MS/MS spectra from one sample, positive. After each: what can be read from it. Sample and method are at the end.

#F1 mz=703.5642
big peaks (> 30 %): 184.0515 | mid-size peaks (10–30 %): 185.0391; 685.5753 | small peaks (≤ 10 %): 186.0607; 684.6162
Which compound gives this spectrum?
Formula candidates: C47H75O4+ 0.20. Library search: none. Eluted at 16.3 min.

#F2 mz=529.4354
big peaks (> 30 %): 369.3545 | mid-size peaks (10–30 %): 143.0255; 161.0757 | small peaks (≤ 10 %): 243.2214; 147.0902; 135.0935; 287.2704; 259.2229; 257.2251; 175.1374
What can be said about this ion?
Ion formula probably C33H57N2O3+. A better scan would help confirm this. Eluted at 16.8 min.

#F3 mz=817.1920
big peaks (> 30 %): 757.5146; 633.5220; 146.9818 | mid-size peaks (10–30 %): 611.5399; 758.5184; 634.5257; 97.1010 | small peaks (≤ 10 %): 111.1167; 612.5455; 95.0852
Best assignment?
By mass alone: 111.1167 C8H15+, 97.1010 C7H13+. No confident formula. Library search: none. Eluted at 20.0 min.

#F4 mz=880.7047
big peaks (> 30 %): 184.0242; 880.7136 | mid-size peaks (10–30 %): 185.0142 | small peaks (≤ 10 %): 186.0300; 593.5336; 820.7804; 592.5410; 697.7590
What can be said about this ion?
Ion formula probably C52H97NO7P+. What was isolated is the M+2 isotope of that ion. Eluted at 23.8 min.

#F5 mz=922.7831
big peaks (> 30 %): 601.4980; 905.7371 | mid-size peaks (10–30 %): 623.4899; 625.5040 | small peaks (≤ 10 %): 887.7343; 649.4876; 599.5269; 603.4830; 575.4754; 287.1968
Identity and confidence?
Ion formula probably C59H104NO6+. Much of the strong signal is not assigned to this ion. Eluted at 27.1 min.

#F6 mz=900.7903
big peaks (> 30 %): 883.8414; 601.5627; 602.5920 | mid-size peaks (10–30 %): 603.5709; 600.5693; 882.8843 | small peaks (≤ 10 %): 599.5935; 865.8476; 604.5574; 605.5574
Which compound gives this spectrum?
Ion formula probably C57H104NO6+. What was isolated is the M+2 isotope of that ion. Eluted at 27.2 min.

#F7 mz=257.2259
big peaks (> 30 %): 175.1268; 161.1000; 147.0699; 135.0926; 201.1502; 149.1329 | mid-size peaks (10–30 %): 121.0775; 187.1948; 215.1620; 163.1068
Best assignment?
The ion is C19H29+. A better scan would help confirm this. Much of the strong signal is not assigned to this ion. Eluted at 28.3 min.

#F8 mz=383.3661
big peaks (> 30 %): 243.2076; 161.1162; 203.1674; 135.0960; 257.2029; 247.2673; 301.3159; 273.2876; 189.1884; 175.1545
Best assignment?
The ion is C28H47+. A better scan would help confirm this. Much of the strong signal is not assigned to this ion. Eluted at 28.6 min.

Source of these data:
Instrument: LTQ Velos ETD
Run type: pooled QC
Method: lipidomics LC-MS/MS positive mode
Title: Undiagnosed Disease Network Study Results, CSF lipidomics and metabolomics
